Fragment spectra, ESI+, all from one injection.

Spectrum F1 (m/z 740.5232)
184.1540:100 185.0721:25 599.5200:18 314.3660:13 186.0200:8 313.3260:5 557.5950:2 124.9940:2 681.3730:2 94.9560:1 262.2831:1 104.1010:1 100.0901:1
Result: Tentative composition C41H75NO8P+. Much of the strong signal is not assigned to this ion. Eluted at 26.6 min.

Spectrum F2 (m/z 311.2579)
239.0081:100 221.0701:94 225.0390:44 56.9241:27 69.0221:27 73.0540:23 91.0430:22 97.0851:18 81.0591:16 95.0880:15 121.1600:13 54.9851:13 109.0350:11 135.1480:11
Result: Tentative composition C19H35O3+. Much of the strong signal is not assigned to this ion. Eluted at 26.6 min.

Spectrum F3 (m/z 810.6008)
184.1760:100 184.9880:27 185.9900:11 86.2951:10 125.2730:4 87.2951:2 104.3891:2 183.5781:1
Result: Tentative composition C46H85NO8P+. Much of the strong signal is not assigned to this ion. Eluted at 26.6 min.

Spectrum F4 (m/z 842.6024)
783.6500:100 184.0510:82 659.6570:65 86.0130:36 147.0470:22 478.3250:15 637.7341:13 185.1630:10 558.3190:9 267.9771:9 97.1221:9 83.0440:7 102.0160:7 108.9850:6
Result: Tentative composition C48H86NNaO7P+. Another ion of the same compound would help confirm this. Estimated probability 0.63. Eluted at 26.6 min.
Assigned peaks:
478.3250 C22H50NNaO6P+
102.0160 CH5NNaO3+

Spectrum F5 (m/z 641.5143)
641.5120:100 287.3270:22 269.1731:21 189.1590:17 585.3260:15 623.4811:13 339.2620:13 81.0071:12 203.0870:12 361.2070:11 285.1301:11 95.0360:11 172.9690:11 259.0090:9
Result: Tentative composition C41H69O5+. Another ion of the same compound would help confirm this. Eluted at 26.6 min.

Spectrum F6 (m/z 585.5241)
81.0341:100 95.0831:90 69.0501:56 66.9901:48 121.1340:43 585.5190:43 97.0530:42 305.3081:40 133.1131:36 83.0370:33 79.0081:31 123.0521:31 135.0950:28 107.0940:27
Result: Tentative composition C39H69O3+. Eluted at 26.6 min.

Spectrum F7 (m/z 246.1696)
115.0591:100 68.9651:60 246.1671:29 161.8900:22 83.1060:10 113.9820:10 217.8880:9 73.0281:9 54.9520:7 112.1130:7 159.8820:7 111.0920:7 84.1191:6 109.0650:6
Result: No annotation. Eluted at 26.6 min.

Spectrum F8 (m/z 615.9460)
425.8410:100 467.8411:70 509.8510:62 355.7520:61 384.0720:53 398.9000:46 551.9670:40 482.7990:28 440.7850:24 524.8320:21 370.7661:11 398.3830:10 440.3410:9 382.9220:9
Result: Likely inorganic or metal-containing ion. Estimated probability 0.65. Eluted at 26.6 min.

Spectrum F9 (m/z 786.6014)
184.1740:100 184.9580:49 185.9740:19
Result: Tentative composition C44H85NO8P+. Much of the strong signal is not assigned to this ion. Eluted at 26.6 min.

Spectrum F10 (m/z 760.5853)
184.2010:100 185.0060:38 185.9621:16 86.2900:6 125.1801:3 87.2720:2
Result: Ion formula C42H83NO8P+; adduct and structure open. This scan alone may not settle the call. Much of the strong signal is not assigned to this ion. Eluted at 26.6 min.

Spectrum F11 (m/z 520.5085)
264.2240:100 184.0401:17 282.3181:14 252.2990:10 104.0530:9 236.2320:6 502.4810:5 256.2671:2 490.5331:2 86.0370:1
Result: Tentative composition C34H66NO2+. Much of the strong signal is not assigned to this ion. Eluted at 26.6 min.

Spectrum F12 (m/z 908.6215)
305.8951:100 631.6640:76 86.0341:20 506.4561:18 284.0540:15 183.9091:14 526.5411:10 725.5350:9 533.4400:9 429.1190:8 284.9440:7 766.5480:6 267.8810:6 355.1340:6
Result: Tentative composition C47H91NO13P+. Another ion of the same compound would help confirm this. Eluted at 26.6 min.

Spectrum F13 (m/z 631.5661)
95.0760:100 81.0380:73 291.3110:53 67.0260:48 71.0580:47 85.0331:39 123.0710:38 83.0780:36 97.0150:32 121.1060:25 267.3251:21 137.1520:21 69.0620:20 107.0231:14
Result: Tentative composition C41H75O4+. Eluted at 26.6 min.

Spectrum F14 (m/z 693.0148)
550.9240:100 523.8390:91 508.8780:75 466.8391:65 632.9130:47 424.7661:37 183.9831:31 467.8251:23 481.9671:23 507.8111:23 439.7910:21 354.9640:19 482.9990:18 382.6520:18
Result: Likely inorganic or metal-containing ion. Estimated probability 0.65. Eluted at 26.6 min.

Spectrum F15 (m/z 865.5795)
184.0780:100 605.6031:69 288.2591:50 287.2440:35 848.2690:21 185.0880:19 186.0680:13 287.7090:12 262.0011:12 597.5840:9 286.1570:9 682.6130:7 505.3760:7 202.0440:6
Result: Tentative composition C45H86O13P+. Another ion of the same compound would help confirm this. Much of the strong signal is not assigned to this ion. Eluted at 26.6 min.

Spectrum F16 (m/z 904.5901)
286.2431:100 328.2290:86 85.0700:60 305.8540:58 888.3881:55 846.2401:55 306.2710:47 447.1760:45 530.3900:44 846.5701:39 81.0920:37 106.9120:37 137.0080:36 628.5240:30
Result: Tentative composition C45H88NNaO13P+. Another ion of the same compound would help confirm this. Eluted at 26.6 min.

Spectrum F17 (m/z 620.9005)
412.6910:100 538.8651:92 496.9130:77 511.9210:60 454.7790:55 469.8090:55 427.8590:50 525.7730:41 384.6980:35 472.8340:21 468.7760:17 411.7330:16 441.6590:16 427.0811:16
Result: Likely inorganic or metal-containing ion. Estimated probability 0.65. Eluted at 26.6 min.

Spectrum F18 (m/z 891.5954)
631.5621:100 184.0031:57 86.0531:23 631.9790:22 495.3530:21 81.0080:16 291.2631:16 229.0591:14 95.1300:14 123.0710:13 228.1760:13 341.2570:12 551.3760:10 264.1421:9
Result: Tentative composition C47H88O13P+. This scan alone may not settle the call. Much of the strong signal is not assigned to this ion. Eluted at 26.6 min.

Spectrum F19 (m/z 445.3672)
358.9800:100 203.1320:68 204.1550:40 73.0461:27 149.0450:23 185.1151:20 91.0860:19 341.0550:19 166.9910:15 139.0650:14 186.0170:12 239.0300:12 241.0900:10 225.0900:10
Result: Not annotated. Eluted at 26.6 min.

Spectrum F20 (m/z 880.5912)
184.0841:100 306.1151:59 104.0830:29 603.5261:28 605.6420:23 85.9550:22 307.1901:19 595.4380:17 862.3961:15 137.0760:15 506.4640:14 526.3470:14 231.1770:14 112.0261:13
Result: Tentative composition C45H87NO13P+. Eluted at 26.6 min.

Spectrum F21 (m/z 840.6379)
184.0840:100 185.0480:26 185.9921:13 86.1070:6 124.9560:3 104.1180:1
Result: Tentative composition C48H89NO8P+. The selected precursor is its M+2 isotope peak. Eluted at 26.7 min.

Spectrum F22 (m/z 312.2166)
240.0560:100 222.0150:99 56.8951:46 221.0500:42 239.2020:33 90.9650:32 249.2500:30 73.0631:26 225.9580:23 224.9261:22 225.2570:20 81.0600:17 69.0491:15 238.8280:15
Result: Tentative composition C17H30NO4+. Much of the strong signal is not assigned to this ion. Eluted at 26.7 min.

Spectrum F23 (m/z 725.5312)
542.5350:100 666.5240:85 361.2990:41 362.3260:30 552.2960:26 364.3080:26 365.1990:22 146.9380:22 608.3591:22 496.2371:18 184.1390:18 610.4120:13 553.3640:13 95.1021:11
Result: No annotation. Eluted at 26.7 min.

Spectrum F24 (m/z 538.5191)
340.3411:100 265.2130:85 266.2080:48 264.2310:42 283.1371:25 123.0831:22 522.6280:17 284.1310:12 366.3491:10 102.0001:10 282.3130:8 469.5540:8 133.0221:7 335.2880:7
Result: Tentative composition C34H68NO3+. Much of the strong signal is not assigned to this ion. Eluted at 26.7 min.

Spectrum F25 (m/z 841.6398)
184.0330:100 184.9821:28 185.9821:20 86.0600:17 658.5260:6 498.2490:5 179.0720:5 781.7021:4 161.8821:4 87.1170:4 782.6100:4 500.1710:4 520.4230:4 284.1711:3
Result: Tentative composition C47H90N2O8P+. Another ion of the same compound would help confirm this. Eluted at 26.7 min.

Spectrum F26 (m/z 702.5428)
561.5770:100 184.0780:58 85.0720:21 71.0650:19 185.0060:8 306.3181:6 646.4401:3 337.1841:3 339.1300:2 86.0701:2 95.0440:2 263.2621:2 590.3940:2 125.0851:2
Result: Tentative composition C39H77NO7P+. Eluted at 26.7 min.

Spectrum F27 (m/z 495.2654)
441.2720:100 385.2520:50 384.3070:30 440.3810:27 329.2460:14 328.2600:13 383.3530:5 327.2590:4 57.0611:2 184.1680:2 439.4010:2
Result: Ion formula C30H40O4P+; adduct and structure open. This scan alone may not settle the call. Much of the strong signal is not assigned to this ion. Eluted at 26.7 min.

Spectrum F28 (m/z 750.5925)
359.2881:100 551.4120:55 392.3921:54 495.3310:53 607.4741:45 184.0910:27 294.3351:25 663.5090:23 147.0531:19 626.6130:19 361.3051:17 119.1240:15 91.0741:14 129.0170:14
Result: No annotation. Eluted at 26.7 min.

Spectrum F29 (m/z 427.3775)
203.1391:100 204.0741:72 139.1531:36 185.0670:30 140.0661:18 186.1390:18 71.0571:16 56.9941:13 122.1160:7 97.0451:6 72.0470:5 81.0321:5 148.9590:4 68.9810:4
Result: Tentative composition C26H51O4+. This scan alone may not settle the call. Much of the strong signal is not assigned to this ion. Eluted at 26.7 min.

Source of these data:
Species: Homo sapiens
Mass spectrometer: Orbitrap Eclipse
Method: MS/MS in quadrupole linear ion trap
Material: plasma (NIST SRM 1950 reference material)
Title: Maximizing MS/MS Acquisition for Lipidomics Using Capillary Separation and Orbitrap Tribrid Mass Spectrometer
Keywords: lipidomics, nanoLC, tribrid instrument
Repository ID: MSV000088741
